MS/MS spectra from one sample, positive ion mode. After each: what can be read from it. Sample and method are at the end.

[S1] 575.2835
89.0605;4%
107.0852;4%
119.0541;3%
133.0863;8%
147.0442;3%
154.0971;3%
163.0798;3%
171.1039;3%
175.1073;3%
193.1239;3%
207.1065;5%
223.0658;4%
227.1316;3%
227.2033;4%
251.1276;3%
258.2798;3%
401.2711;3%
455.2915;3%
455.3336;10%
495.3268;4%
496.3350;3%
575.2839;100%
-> Losses from the precursor: SO3 to 495.3268. By mass alone: 154.0971 C7H12N3O+, 107.0852 C8H11+, 89.0605 C4H9O2+. Possible markers: 89.0605 (polyethylene glycol unit). Eluted at 5.8 min.

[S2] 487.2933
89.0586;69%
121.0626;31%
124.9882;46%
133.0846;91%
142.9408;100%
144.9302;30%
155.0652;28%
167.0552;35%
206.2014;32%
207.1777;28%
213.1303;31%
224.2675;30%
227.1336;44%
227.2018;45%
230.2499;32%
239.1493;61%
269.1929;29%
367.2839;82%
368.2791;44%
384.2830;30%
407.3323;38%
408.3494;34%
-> Tentative composition C22H47O9S+. A better scan would help confirm this. Eluted at 5.8 min.

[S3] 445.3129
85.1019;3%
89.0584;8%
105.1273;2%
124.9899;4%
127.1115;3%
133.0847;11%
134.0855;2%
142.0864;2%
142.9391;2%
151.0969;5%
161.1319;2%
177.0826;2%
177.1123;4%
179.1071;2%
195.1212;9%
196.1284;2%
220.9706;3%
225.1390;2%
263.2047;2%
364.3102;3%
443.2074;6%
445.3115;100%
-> Tentative composition C22H46NaO7+. This ion alone may not settle the call. Eluted at 5.9 min.

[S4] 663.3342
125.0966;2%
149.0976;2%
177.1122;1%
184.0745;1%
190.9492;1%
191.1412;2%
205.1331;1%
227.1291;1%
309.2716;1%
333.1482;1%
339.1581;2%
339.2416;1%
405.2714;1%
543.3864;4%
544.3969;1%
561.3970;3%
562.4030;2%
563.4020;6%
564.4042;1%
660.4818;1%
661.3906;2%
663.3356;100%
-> By mass alone: 125.0966 C8H13O+. Eluted at 5.9 min.

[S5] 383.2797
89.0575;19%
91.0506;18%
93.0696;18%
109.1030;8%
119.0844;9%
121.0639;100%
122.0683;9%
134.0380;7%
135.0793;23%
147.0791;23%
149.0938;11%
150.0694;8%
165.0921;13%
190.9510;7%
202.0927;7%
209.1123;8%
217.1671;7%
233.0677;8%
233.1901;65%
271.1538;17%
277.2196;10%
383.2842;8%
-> By mass alone: 165.0921 C10H13O2+, 93.0696 C7H9+. Eluted at 6.0 min.

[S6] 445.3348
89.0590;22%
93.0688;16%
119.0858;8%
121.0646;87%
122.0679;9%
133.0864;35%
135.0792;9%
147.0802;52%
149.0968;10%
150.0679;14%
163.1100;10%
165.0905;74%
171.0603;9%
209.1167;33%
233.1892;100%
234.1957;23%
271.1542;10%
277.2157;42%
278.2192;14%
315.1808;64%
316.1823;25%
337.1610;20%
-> By mass alone: 149.0968 C10H13O+, 119.0858 C9H11+, 89.0590 C4H9O2+. Possible markers: 89.0590 (polyethylene glycol unit). Eluted at 6.0 min.

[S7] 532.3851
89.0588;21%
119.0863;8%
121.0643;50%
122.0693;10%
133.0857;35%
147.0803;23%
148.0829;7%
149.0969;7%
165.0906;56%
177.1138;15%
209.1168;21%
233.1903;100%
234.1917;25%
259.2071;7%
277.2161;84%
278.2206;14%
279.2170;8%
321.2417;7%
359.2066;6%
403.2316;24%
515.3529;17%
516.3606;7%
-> Assigned ions: 277.2161 C18H29O2+, 233.1903 C16H25O+, 165.0906 C10H13O2+. Likely CC(C)(C)CC(C)(C)c1ccc(OCCOCCOCCOCCOCCOCCOCCO)cc1 (C28H50O8, [M+NH4]+). Class: Benzene and substituted derivatives. Eluted at 6.0 min.
Structure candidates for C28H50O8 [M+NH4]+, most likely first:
  CC(C)(C)CC(C)(C)c1ccc(OCCOCCOCCOCCOCCOCCOCCO)cc1 0.75
  none of these 0.25

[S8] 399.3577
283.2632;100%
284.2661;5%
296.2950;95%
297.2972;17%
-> Peaks explained: 296.2950 C19H38NO+, 283.2632 C18H35O2+. Likely pendecamaine, CCCCCCCCCCCCCCCC(=O)NCCC[N+](C)(C)CC(=O)[O-] or a close isomer (C23H46N2O3, [M+H]+). Class: Carboxylic acids and derivatives. Eluted at 6.2 min.
Structure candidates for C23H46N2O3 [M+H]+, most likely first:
  pendecamaine, CCCCCCCCCCCCCCCC(=O)NCCC[N+](C)(C)CC(=O)[O-] 0.82
  none of these 0.18

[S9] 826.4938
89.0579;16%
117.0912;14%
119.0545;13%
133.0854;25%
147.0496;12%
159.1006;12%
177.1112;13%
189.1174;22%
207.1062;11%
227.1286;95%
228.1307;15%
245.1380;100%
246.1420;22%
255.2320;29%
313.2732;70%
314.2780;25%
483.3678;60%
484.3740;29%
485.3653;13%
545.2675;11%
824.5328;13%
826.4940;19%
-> Tentative composition C43H72NO14+. This spectrum alone may not be enough to confirm it. Eluted at 6.3 min.

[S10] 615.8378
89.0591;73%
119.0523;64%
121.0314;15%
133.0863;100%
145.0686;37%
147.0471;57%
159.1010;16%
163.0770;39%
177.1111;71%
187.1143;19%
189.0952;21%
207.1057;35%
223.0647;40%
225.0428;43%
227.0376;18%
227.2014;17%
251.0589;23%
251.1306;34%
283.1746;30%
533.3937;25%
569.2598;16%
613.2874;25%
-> By mass alone: 89.0591 C4H9O2+. Possible markers: 89.0591 (polyethylene glycol unit). Eluted at 6.4 min.

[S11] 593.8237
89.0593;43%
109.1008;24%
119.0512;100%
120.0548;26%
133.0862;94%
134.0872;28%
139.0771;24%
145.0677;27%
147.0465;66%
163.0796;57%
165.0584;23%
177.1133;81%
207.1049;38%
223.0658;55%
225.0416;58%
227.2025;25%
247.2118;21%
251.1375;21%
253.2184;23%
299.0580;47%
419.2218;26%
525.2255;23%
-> By mass alone: 109.1008 C8H13+, 89.0593 C4H9O2+. Possible markers: 89.0593 (polyethylene glycol unit). Eluted at 6.4 min.

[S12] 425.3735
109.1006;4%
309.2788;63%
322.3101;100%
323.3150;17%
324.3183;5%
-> Tentatively CCCCCCCCC=CCCCCCCCC(=O)NCCC[N+](C)(C)CC(=O)[O-] or a related isomer (C25H48N2O3, [M+H]+). Eluted at 6.5 min.
Structure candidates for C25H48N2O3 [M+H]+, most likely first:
  CCCCCCCCC=CCCCCCCCC(=O)NCCC[N+](C)(C)CC(=O)[O-] 0.63
  none of these 0.37

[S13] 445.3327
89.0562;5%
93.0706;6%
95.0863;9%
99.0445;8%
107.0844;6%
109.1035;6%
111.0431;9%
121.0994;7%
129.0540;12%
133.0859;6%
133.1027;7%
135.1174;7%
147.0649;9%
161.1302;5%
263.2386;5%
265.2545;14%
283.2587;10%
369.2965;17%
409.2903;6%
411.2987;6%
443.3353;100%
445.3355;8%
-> By mass alone: 135.1174 C10H15+, 99.0445 C5H7O2+, 95.0863 C7H11+, 93.0706 C7H9+. Eluted at 6.5 min.

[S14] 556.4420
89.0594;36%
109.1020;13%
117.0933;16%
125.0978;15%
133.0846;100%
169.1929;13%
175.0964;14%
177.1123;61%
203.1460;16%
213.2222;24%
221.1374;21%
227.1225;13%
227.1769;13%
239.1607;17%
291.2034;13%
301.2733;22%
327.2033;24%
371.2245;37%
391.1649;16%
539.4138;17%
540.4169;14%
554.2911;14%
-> Losses from the precursor: NH3 to 539.4138. Likely formula C28H58O9 ([M+NH4]+, ion C28H62NO9+). Eluted at 6.6 min.

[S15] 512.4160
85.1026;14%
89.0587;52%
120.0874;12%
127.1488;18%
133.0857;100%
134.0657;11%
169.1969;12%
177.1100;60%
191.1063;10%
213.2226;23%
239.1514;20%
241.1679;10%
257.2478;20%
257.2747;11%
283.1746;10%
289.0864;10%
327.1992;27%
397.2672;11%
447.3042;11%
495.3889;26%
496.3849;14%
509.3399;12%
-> Losses from the precursor: NH3 to 495.3889. Likely formula C26H54O8 ([M+NH4]+, ion C26H58NO8+). Eluted at 6.6 min.

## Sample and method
Organism or sample type: Homo sapiens
Mass spectrometer: maXis
Preparation in this study: Skin sampled with 50% ethanol-soaked cotton swabs, extracted with 100% methanol, internal standards sulfamethizole and sulfachloropyridazine; reverse-phase C18 LC-MS, ESI positive, maXis Impact HD.
Time: clinic visit
Material: hand skin swab
Method: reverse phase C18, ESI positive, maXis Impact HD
Clinical group: transplant recipients, chronic illness
Extract: methanol 100%
Treatment: immunosuppressant therapy after organ transplant
Side: Right
Project: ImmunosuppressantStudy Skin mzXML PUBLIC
